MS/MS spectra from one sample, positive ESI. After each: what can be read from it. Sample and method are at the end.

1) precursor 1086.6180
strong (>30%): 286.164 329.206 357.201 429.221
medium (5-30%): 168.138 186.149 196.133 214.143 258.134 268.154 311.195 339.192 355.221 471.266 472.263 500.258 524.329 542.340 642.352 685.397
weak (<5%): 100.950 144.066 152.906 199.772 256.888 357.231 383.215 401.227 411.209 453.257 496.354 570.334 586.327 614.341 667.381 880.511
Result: Likely formula C51H84N6O18 ([M+NH4]+, ion C51H88N7O18+). RT = 10.7 min.
Peak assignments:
- 642.352 = C26H52N5O13+
- 472.263 = C22H38N3O8+
- 471.266 = C35H35O+
- 429.221 = C20H33N2O8+
- 401.227 = C19H33N2O7+
- 357.201 = C17H29N2O6+
- 355.221 = C18H31N2O5+
- 339.192 = C18H23N6O+
- 329.206 = C16H29N2O5+
- 311.195 = C16H27N2O4+
- 286.164 = C14H24NO5+
- 258.134 = C13H16N5O+
- 214.143 = C11H20NO3+
- 196.133 = C11H18NO2+
- 186.149 = C10H20NO2+
- 168.138 = C10H18NO+
- 144.066 = C6H10NO3+

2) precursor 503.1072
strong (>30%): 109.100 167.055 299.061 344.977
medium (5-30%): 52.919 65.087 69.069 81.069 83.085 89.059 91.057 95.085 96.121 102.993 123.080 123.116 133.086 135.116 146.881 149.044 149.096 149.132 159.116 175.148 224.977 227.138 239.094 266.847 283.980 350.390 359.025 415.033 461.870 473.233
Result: Likely metal adduct ion. RT = 10.7 min

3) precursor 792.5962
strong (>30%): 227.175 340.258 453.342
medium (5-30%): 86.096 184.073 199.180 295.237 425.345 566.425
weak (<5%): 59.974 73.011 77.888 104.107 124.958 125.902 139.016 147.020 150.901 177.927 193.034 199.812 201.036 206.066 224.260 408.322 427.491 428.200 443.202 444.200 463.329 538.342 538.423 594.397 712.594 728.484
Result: Tentative composition C42H78N7O7+. RT = 10.6 min.
Peak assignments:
- 566.425 = C30H56N5O5+
- 453.342 = C24H45N4O4+
- 340.258 = C18H34N3O3+
- 295.237 = C17H31N2O2+
- 227.175 = C12H23N2O2+
- 199.180 = C11H23N2O+
- 86.096 = C5H12N+
Ranked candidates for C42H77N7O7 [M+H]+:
- CC(C)CC1NC(=O)C(CC(C)C)NC(=O)C(CC(C)C)NC(=O)C(CC(C)C)NC(=O)C(CC(C)C)NC(=O)C(CC(C)C)NC(=O)C(CC(C)C)NC1=O (in silico), p=14%
- not listed, p=86%

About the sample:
Source given for the study: environmental samples
MS platform: LTQ Orbitrap Elite
Run details: method: LC-MS/MS positive mode, LTQ Orbitrap Elite; latitude and longitude as deposited: 32.87 N, 117.26 W; setting: surf zone; material: seawater or river water; extract: PPL solid-phase extraction
Title: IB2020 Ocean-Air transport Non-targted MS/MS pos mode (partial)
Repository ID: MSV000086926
